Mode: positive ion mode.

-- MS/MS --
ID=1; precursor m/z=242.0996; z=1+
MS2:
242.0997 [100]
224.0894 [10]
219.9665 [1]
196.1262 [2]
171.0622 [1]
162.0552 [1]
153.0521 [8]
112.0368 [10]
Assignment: Likely pantothenic acid, CC(C)(CO)C(O)C(=O)NCCC(=O)O (C9H17NO5, [M+Na]+). Confidence 0.85. It comes off at 0.5 min.
Candidates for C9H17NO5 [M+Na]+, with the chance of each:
pantothenic acid, CC(C)(CO)C(O)C(=O)NCCC(=O)O (0.85)
none of these (0.15)

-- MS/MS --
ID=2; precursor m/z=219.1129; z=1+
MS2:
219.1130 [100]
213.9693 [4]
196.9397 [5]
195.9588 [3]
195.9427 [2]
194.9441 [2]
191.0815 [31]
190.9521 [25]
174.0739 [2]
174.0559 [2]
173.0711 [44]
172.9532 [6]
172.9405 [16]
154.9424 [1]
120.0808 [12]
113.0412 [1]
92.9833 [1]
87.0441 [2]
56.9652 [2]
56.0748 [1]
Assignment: Ion C12H15N2O2+, likely [M+H]+ of C12H14N2O2; structure open. Confidence 0.85. It comes off at 2.3 min.

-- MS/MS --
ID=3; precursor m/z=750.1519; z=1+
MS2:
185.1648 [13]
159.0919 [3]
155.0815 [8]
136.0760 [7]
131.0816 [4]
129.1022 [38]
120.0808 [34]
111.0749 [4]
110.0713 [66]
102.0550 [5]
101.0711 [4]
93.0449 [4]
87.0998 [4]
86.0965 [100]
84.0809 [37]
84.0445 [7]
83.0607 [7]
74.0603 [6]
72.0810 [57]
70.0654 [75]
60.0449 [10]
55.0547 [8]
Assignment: Fragments with one fitting formula: 129.1022 C6H13N2O+, 120.0808 C8H10N+, 110.0713 C5H8N3+, 86.0965 C5H12N+, 84.0809 C5H10N+, 72.0810 C4H10N+, 70.0654 C4H8N+, 60.0449 C2H6NO+. Often a marker: 120.0808 (phenylalanine immonium), 110.0713 (histidine immonium), 86.0965 (leucine or isoleucine immonium); isomers are possible. It comes off at 4.5 min.

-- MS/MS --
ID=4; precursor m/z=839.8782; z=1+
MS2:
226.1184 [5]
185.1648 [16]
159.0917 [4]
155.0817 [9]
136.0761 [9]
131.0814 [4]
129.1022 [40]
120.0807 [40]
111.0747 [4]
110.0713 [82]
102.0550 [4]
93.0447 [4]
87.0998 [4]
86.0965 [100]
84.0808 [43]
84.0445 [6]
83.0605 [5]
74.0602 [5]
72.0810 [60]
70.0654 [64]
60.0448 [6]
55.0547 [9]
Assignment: Fragments with one fitting formula: 155.0817 C7H11N2O2+, 129.1022 C6H13N2O+, 120.0807 C8H10N+, 110.0713 C5H8N3+, 86.0965 C5H12N+, 84.0808 C5H10N+, 72.0810 C4H10N+, 70.0654 C4H8N+. Often a marker: 120.0807 (phenylalanine immonium), 110.0713 (histidine immonium), 86.0965 (leucine or isoleucine immonium); isomers are possible. It comes off at 4.5 min.

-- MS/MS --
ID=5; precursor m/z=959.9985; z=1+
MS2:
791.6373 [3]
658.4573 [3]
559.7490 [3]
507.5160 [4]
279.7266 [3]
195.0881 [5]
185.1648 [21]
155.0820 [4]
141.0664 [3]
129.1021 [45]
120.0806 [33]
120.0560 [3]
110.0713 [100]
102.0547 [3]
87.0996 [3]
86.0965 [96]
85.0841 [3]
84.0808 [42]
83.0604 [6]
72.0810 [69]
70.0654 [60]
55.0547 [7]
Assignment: Fragments with one fitting formula: 129.1021 C6H13N2O+, 120.0806 C8H10N+, 110.0713 C5H8N3+, 86.0965 C5H12N+, 84.0808 C5H10N+, 72.0810 C4H10N+, 70.0654 C4H8N+, 55.0547 C4H7+. Often a marker: 120.0806 (phenylalanine immonium), 110.0713 (histidine immonium), 86.0965 (leucine or isoleucine immonium); isomers are possible. It comes off at 4.6 min.

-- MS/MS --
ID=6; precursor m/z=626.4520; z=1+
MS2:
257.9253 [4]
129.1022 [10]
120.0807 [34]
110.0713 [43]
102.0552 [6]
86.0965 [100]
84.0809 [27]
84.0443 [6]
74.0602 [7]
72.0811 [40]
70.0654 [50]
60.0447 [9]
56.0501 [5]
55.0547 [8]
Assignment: Tentative formulas, best first: C37H60N3O5+ 0.44. Fragments with one fitting formula: 129.1022 C6H13N2O+, 120.0807 C8H10N+, 110.0713 C5H8N3+, 86.0965 C5H12N+, 84.0809 C5H10N+, 72.0811 C4H10N+, 70.0654 C4H8N+, 60.0447 C2H6NO+. Often a marker: 120.0807 (phenylalanine immonium), 110.0713 (histidine immonium), 86.0965 (leucine or isoleucine immonium); isomers are possible. It comes off at 4.6 min.

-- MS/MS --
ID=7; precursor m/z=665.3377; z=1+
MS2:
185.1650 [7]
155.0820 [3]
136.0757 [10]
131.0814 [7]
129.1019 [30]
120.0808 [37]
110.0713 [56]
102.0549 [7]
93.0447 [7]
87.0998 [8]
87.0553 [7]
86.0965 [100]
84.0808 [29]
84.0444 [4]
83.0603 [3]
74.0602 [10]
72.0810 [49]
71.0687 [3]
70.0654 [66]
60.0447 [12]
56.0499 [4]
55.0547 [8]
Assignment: Fragments with one fitting formula: 129.1019 C6H13N2O+, 120.0808 C8H10N+, 110.0713 C5H8N3+, 86.0965 C5H12N+, 84.0808 C5H10N+, 72.0810 C4H10N+, 70.0654 C4H8N+, 60.0447 C2H6NO+. Often a marker: 120.0808 (phenylalanine immonium), 110.0713 (histidine immonium), 86.0965 (leucine or isoleucine immonium); isomers are possible. It comes off at 4.6 min.

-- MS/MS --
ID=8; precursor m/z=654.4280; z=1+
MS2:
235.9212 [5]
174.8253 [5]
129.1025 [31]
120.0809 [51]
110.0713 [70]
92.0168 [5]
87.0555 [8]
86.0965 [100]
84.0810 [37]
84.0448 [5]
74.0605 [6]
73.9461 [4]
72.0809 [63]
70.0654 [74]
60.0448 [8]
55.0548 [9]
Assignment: Fragments with one fitting formula: 129.1025 C6H13N2O+, 120.0809 C8H10N+, 110.0713 C5H8N3+, 86.0965 C5H12N+, 84.0810 C5H10N+, 72.0809 C4H10N+, 70.0654 C4H8N+, 55.0548 C4H7+. Often a marker: 120.0809 (phenylalanine immonium), 110.0713 (histidine immonium), 86.0965 (leucine or isoleucine immonium); isomers are possible. It comes off at 4.6 min.

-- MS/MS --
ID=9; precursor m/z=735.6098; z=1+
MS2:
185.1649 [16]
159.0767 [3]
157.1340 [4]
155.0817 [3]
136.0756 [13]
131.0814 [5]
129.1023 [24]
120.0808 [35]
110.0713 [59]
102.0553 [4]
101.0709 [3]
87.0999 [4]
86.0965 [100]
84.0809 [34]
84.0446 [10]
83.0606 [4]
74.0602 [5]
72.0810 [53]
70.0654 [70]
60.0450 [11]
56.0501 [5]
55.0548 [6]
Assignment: Fragments with one fitting formula: 136.0756 C8H10NO+, 129.1023 C6H13N2O+, 120.0808 C8H10N+, 110.0713 C5H8N3+, 86.0965 C5H12N+, 84.0809 C5H10N+, 72.0810 C4H10N+, 70.0654 C4H8N+. Often a marker: 120.0808 (phenylalanine immonium), 110.0713 (histidine immonium), 84.0809 (lysine or pipecolate immonium); isomers are possible. It comes off at 4.7 min.

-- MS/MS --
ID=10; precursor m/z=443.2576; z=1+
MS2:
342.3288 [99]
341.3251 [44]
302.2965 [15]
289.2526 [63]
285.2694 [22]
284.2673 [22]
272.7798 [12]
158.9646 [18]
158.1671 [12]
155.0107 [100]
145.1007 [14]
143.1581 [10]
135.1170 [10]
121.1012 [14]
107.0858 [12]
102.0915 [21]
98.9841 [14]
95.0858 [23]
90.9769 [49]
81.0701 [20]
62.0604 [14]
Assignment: Fragments with one fitting formula: 145.1007 C11H13+, 135.1170 C10H15+, 121.1012 C9H13+, 107.0858 C8H11+, 102.0915 C5H12NO+, 95.0858 C7H11+, 81.0701 C6H9+, 62.0604 C2H8NO+. It comes off at 7.1 min.

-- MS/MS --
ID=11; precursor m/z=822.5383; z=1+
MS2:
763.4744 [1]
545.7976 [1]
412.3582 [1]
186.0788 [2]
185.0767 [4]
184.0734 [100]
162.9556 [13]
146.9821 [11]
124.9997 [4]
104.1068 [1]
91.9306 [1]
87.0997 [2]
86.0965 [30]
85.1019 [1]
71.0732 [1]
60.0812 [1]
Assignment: Tentative composition C42H83KNNaO8P+. Another ion of the same compound would help confirm this. Confidence 0.61. It comes off at 8.2 min.

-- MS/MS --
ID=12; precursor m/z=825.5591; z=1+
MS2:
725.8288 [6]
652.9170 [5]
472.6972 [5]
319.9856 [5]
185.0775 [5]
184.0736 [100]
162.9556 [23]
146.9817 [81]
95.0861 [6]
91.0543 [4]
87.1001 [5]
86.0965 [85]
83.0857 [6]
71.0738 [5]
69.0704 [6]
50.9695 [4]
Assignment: Fragments with one fitting formula: 95.0861 C7H11+, 86.0965 C5H12N+, 83.0857 C6H11+, 69.0704 C5H9+. It comes off at 8.6 min.

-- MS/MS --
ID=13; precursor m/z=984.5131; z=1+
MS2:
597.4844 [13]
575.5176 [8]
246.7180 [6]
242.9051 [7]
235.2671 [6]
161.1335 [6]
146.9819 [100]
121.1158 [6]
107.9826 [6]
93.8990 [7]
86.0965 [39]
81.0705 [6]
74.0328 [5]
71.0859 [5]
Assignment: Fragments with one fitting formula: 86.0965 C5H12N+, 81.0705 C6H9+, 71.0859 C5H11+. Often a marker: 86.0965 (leucine or isoleucine immonium); isomers are possible. It comes off at 9.1 min.
